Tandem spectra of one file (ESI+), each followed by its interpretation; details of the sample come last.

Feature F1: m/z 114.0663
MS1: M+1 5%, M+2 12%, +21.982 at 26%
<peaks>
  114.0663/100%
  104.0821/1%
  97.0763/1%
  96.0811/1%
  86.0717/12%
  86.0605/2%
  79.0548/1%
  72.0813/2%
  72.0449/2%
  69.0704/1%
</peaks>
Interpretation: [M+H]+ of C4H7N3O; a weak lead is Creatinine, CN1CC(=O)NC1=N or something close to it. Likely class: Carboxylic acids and derivatives. Elutes at 1209 s. Collision energy 30.
Assigned peaks: 72.0449 C3H6NO+ (CH2N2 lost); 86.0717 C3H8N3+ (CO lost); 114.0663 C4H8N3O+ (precursor)
Ranked candidates: Creatinine, CN1CC(=O)NC1=N as [M+H]+, p=0.38; Creatine, CN(CC(=O)O)C(=N)N as [M+H-H2O]+, p=0.07; something else, p=0.55

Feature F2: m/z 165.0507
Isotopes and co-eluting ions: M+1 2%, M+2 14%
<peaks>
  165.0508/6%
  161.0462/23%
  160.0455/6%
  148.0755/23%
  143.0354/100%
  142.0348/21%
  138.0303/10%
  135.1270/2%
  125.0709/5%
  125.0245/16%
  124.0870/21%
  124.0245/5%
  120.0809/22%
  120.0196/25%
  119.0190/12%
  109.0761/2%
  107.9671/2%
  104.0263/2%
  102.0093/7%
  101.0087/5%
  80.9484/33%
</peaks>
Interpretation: Probably not a sample metabolite as such: magnesium adduct ion, MgC6H9N2O2+. This scan alone may not settle the call. Elutes at 1209 s. Collision energy 30.

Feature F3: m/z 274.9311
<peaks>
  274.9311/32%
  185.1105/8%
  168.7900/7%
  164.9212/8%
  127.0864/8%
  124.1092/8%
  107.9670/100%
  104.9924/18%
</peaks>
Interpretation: Reads as inorganic or metal-containing ion. This scan alone may not settle the call. Elutes at 1210 s. Collision energy 30.

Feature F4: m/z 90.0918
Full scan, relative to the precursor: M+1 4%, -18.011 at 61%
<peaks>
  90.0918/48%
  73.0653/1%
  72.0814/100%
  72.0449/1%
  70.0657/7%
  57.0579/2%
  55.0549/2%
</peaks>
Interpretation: C4H12NO+; most likely C4H11NO as [M+H]+. No structure assigned. Elutes at 1210 s. Collision energy 30.
Assigned peaks: 72.0814 C4H10N+ (H2O lost); 90.0918 C4H12NO+ (precursor)
Ranked candidates for C4H11NO [M+H]+: Dimethylethanolamine, CN(C)CCO, p=0.48; 2-(ethylamino)ethanol, CCNCCO, p=0.04; something else, p=0.48

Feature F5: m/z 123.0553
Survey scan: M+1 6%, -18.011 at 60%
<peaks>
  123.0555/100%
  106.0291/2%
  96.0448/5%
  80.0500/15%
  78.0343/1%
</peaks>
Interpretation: Tentatively Nicotinamide, NC(=O)c1cccnc1 (C6H6N2O, [M+H]+). Likely class: Pyridines and derivatives. Elutes at 1211 s. Collision energy 30.
Assigned peaks: 80.0500 C5H6N+ (HNCO lost); 96.0448 C5H6NO+ (HCN lost); 106.0291 C6H4NO+ (NH3 lost); 123.0555 C6H7N2O+ (precursor)
Ranked candidates for C6H6N2O [M+H]+: Nicotinamide, NC(=O)c1cccnc1, p=0.64; something else, p=0.36

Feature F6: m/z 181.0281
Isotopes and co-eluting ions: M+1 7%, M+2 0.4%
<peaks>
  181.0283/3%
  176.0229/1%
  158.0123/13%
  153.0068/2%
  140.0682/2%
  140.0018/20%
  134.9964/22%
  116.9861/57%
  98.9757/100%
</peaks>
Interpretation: Probably not a sample metabolite as such: calcium adduct ion, CaC6H9N2O2+. Elutes at 1211 s. Collision energy 30.

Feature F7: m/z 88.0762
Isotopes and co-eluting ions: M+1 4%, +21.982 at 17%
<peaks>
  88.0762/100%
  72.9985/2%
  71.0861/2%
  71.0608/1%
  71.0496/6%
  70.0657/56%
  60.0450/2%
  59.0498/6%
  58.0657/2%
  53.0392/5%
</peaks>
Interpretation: C4H10NO+; most likely C4H9NO as [M+H]+. No structure assigned. Elutes at 1212 s. Collision energy 30.
Assigned peaks: 53.0392 C4H5+ (H2O + NH3 lost); 59.0498 C3H7O+ (CH3N lost); 70.0657 C4H8N+ (H2O lost); 71.0496 C4H7O+ (NH3 lost); 88.0762 C4H10NO+ (precursor)
Ranked candidates for C4H9NO [M+H]+: 3-aminobut-3-en-2-ol, C=C(N)C(C)O, p=0.12; 1-aminobut-3-en-1-ol, C=CCC(N)O, p=0.04; 2-methylazetidin-2-ol, CC1(O)CCN1, p=0.04; something else, p=0.80

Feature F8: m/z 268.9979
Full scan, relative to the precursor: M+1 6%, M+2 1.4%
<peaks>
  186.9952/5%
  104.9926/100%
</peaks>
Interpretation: Probably not a sample metabolite as such: salt cluster ion, C6H9O6Na4+. Elutes at 1212 s. Collision energy 30.

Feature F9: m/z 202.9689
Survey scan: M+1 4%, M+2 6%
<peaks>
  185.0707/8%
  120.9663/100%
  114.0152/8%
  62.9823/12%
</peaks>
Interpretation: Reads as inorganic or metal-containing ion. Elutes at 1212 s. Collision energy 30.

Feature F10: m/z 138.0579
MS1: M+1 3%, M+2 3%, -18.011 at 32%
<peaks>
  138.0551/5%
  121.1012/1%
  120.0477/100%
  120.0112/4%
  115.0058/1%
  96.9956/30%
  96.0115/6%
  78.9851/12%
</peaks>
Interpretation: Mass differences fit H2O to 120.0477, C3H9N to 78.9851. Formula: undetermined. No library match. Elutes at 1212 s. Collision energy 30.

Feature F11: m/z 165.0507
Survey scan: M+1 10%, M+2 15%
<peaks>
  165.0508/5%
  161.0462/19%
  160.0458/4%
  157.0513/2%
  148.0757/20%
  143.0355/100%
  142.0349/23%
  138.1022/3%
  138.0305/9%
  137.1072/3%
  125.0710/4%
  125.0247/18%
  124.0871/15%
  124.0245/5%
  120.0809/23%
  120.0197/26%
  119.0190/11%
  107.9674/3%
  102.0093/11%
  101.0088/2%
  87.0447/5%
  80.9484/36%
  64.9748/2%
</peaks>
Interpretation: Probably not a sample metabolite as such: magnesium adduct ion, MgC6H9N2O2+. This scan alone may not settle the call. Elutes at 1213 s. Collision energy 30.

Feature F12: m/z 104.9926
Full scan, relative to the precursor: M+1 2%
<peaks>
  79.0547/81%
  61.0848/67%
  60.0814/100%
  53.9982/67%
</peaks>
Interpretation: Best ion formula, uncertain: CHN2O4+. Possibly formed in the source. Elutes at 1213 s. Collision energy 30.

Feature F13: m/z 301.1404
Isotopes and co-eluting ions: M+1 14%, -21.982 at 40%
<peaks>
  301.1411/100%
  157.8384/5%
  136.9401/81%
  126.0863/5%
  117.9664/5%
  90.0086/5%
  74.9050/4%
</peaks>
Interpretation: Best ion formula, uncertain: C16H22NaO4+. Elutes at 1214 s. Collision energy 30.

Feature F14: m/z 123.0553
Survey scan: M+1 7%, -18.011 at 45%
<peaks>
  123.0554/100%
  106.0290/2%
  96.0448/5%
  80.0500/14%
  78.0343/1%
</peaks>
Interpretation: Tentatively Nicotinamide, NC(=O)c1cccnc1 (C6H6N2O, [M+H]+). Likely class: Pyridines and derivatives. Elutes at 1214 s. Collision energy 30.
Assigned peaks: 78.0343 C5H4N+ (CH3NO lost); 80.0500 C5H6N+ (HNCO lost); 96.0448 C5H6NO+ (HCN lost); 106.0290 C6H4NO+ (NH3 lost); 123.0554 C6H7N2O+ (precursor)
Ranked candidates for C6H6N2O [M+H]+: Nicotinamide, NC(=O)c1cccnc1, p=0.64; something else, p=0.36

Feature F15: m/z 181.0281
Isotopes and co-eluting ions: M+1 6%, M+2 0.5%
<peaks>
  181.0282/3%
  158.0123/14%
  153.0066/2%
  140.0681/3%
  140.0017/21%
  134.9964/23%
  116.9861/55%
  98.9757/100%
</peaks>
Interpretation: Probably not a sample metabolite as such: calcium adduct ion, CaC6H9N2O2+. Elutes at 1214 s. Collision energy 30.

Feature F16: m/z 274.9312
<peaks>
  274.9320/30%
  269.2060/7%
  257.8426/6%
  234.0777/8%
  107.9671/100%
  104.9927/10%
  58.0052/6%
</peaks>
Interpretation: Reads as inorganic or metal-containing ion. This scan alone may not settle the call. Elutes at 1215 s. Collision energy 30.

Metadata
Species: Mus musculus
Mass spectrometer: Thermo Q Exactive HF-X Orbitrap
Sample: method: HILIC positive mode; genotype: wild type; extract: acetonitrile/methanol/water 4/4/2; treatment: fed (control); material: Liver
Study: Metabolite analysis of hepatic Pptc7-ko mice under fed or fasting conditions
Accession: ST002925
